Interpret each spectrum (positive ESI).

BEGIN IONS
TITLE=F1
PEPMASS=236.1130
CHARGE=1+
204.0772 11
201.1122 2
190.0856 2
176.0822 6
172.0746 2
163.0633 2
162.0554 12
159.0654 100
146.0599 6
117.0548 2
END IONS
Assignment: Tentatively triacetin, CC(=O)OCC(COC(C)=O)OC(C)=O (C9H14O6, [M+NH4]+). Observed at 5.4 min.
Peak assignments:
- 159.0654 C7H11O4+ loss of C2H7NO2
Possible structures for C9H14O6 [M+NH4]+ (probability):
- triacetin, CC(=O)OCC(COC(C)=O)OC(C)=O: 0.59
- not listed: 0.41

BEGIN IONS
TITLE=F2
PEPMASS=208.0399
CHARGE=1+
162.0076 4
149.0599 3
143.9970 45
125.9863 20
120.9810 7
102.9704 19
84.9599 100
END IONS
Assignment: Probably not a sample metabolite as such: calcium adduct ion, CaC7H10N3O2+. Observed at 5.4 min.

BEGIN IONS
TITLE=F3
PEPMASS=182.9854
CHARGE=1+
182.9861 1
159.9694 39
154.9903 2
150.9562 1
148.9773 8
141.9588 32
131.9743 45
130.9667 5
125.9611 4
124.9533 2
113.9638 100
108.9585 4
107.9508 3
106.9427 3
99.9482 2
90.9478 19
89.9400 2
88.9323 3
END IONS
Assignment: Reads as inorganic or metal-containing ion. Observed at 5.4 min.

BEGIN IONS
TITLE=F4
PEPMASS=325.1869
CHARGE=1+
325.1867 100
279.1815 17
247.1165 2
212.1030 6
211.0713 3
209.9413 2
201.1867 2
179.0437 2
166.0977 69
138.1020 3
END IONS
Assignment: Likely formula C15H24N4O4 ([M+H]+, ion C15H25N4O4+). Observed at 5.4 min.
Peak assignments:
- 166.0977 C8H12N3O+ loss of C7H13NO3
- 212.1030 C9H14N3O3+ loss of C6H11NO
- 279.1815 C14H23N4O2+ loss of CH2O2
- 325.1867 C15H25N4O4+ (precursor)

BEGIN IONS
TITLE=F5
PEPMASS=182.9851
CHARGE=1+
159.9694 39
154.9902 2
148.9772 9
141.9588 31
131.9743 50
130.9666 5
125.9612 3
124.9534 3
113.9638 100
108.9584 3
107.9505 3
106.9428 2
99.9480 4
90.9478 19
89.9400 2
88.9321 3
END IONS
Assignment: Reads as inorganic or metal-containing ion. Observed at 5.5 min.

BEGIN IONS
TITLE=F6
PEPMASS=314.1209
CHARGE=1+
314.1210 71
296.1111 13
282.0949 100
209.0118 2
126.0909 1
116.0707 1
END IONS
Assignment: Best ion formula, uncertain: C12H21NNaO7+. Another ion of the same compound would help confirm this. Observed at 5.5 min.
Peak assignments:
- 282.0949 C11H17NNaO6+ loss of CH4O
- 296.1111 C12H19NNaO6+ loss of H2O
- 314.1210 C12H21NNaO7+ (precursor)

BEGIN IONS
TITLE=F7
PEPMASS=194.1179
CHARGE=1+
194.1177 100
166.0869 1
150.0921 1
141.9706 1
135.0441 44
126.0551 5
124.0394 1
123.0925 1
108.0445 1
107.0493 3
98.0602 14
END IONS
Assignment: Likely formula C11H15NO2 ([M+H]+, ion C11H16NO2+). Observed at 5.5 min.
Peak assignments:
- 98.0602 C5H8NO+ loss of C6H8O
- 107.0493 C7H7O+ loss of C4H9NO
- 126.0551 C6H8NO2+ loss of C5H8
- 135.0441 C8H7O2+ loss of C3H9N
- 194.1177 C11H16NO2+ (precursor)

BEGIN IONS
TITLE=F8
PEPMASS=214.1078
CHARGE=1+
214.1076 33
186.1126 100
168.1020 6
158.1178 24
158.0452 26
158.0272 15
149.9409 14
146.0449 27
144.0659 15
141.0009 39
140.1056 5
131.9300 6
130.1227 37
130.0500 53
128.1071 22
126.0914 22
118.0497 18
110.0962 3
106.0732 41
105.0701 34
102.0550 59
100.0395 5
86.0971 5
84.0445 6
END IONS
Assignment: Likely formula C10H15NO4 ([M+H]+, ion C10H16NO4+). Observed at 5.6 min.
Peak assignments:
- 84.0445 C4H6NO+ loss of C6H10O3
- 86.0971 C5H12N+ loss of C5H4O4
- 100.0395 C4H6NO2+ loss of C6H10O2
- 102.0550 C4H8NO2+ loss of C6H8O2
- 105.0701 C8H9+ loss of C2H7NO4
- 118.0497 C4H8NO3+ loss of C6H8O
- 126.0914 C7H12NO+ loss of C3H4O3
- 128.1071 C7H14NO+ loss of C3H2O3
- 130.0500 C5H8NO3+ loss of C5H8O
- 130.1227 C7H16NO+ loss of C3O3
- 144.0659 C6H10NO3+ loss of C4H6O
- 146.0449 C5H8NO4+ loss of C5H8
- 158.0452 C6H8NO4+ loss of C4H8
- 158.1178 C8H16NO2+ loss of C2O2
- 168.1020 C9H14NO2+ loss of CH2O2
- 186.1126 C9H16NO3+ loss of CO
- 214.1076 C10H16NO4+ (precursor)

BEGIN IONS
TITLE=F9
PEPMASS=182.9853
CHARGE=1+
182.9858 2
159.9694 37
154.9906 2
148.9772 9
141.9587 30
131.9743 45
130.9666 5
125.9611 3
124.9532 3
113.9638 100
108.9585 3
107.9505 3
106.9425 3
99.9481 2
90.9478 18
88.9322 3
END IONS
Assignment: Reads as inorganic or metal-containing ion. Observed at 5.6 min.

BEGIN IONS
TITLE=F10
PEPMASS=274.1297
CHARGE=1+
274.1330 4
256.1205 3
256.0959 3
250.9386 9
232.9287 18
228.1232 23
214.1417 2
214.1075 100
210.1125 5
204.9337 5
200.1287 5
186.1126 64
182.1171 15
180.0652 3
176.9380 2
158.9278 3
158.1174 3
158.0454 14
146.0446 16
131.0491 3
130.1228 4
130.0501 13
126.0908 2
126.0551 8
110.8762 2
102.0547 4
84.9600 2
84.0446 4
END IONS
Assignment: Likely formula C12H19NO6 ([M+H]+, ion C12H20NO6+). Observed at 5.7 min.
Peak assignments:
- 126.0551 C6H8NO2+ loss of C6H12O4
- 130.0501 C5H8NO3+ loss of C7H12O3
- 130.1228 C7H16NO+ loss of C5H4O5
- 146.0446 C5H8NO4+ loss of C7H12O2
- 158.0454 C6H8NO4+ loss of C6H12O2
- 182.1171 C10H16NO2+ loss of C2H4O4
- 186.1126 C9H16NO3+ loss of C3H4O3
- 200.1287 C10H18NO3+ loss of C2H2O3
- 210.1125 C11H16NO3+ loss of CH2O2 + H2O
- 214.1075 C10H16NO4+ loss of C2H4O2
- 228.1232 C11H18NO4+ loss of CH2O2

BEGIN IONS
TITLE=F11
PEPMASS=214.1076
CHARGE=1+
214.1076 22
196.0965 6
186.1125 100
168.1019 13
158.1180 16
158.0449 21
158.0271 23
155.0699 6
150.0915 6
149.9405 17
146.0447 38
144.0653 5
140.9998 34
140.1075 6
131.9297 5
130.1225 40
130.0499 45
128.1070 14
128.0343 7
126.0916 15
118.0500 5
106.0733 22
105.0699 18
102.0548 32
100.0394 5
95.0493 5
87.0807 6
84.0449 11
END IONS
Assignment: Likely formula C10H15NO4 ([M+H]+, ion C10H16NO4+). Observed at 5.7 min.
Peak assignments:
- 84.0449 C4H6NO+ loss of C6H10O3
- 87.0807 C5H11O+ loss of C5H5NO3
- 95.0493 C6H7O+ loss of C4H9NO3
- 100.0394 C4H6NO2+ loss of C6H10O2
- 102.0548 C4H8NO2+ loss of C6H8O2
- 105.0699 C8H9+ loss of C2H7NO4
- 118.0500 C4H8NO3+ loss of C6H8O
- 126.0916 C7H12NO+ loss of C3H4O3
- 128.0343 C5H6NO3+ loss of C5H10O
- 128.1070 C7H14NO+ loss of C3H2O3
- 130.0499 C5H8NO3+ loss of C5H8O
- 130.1225 C7H16NO+ loss of C3O3
- 140.1075 C8H14NO+ loss of C2H2O3
- 144.0653 C6H10NO3+ loss of C4H6O
- 146.0447 C5H8NO4+ loss of C5H8
- 150.0915 C9H12NO+ loss of CH2O2 + H2O
- 155.0699 C8H11O3+ loss of C2H5NO
- 158.0449 C6H8NO4+ loss of C4H8
- 158.1180 C8H16NO2+ loss of C2O2
- 168.1019 C9H14NO2+ loss of CH2O2
- 186.1125 C9H16NO3+ loss of CO
- 196.0965 C10H14NO3+ loss of H2O
- 214.1076 C10H16NO4+ (precursor)

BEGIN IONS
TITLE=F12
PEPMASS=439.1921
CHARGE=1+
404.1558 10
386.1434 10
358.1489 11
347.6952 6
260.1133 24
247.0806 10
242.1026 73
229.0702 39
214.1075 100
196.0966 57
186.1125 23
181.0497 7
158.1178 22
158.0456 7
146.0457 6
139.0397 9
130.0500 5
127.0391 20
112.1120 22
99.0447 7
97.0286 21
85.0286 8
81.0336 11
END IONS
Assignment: Likely formula C17H27NO11 ([M+NH4]+, ion C17H31N2O11+). This scan alone may not settle the call. Observed at 5.7 min.
Peak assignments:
- 81.0336 C5H5O+
- 85.0286 C4H5O2+
- 97.0286 C5H5O2+
- 99.0447 C5H7O2+
- 112.1120 C7H14N+
- 127.0391 C6H7O3+
- 130.0500 C5H8NO3+
- 139.0397 C7H7O3+
- 146.0457 C5H8NO4+
- 158.0456 C6H8NO4+
- 158.1178 C8H16NO2+
- 181.0497 C9H9O4+
- 186.1125 C9H16NO3+
- 196.0966 C10H14NO3+
- 214.1075 C10H16NO4+
- 229.0702 C10H13O6+
- 242.1026 C11H16NO5+ loss of C6H15NO6
- 247.0806 C10H15O7+ loss of C7H16N2O4
- 260.1133 C11H18NO6+ loss of C6H13NO5
- 358.1489 C16H24NO8+ loss of CH7NO3
- 386.1434 C17H24NO9+ loss of 2 H2O + NH3
- 404.1558 C17H26NO10+ loss of H2O + NH3

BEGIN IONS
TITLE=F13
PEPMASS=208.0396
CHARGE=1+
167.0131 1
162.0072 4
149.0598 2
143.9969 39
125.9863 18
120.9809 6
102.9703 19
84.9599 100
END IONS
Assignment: Probably not a sample metabolite as such: calcium adduct ion, CaC7H10N3O2+. Observed at 5.7 min.

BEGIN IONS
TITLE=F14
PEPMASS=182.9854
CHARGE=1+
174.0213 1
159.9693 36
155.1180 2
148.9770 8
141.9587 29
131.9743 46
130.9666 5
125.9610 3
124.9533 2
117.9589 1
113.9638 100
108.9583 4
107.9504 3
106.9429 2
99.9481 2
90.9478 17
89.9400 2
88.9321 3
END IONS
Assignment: Probably not a sample metabolite as such: iron adduct ion, FeC5H7N2O2+. Observed at 5.7 min.

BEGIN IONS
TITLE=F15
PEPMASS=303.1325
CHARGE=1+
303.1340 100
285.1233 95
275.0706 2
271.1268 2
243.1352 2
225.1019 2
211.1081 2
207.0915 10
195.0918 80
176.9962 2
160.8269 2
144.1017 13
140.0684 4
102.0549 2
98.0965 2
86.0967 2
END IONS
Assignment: Tentatively Aspergillspin B, OCC(O)C(O)CC(O)c1nccc2c1[nH]c1ccccc12 (C16H18N2O4, [M+H]+). Observed at 5.7 min.
Peak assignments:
- 144.1017 C7H14NO2+ loss of C9H5NO2
- 195.0918 C13H11N2+ loss of C3H8O4
- 207.0915 C14H11N2+ loss of C2H8O4
- 285.1233 C16H17N2O3+ loss of H2O
- 303.1340 C16H19N2O4+ (precursor)
Possible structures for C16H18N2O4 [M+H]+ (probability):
- Aspergillspin B, OCC(O)C(O)CC(O)c1nccc2c1[nH]c1ccccc12: 0.53
- not listed: 0.47

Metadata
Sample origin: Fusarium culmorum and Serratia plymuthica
Acquired on: Q-Exactive
Preparation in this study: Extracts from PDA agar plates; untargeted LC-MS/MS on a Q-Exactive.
Treatment: co-culture interaction zone
Medium: PDA agar
Data set: Fusarium - Serratia Interaction
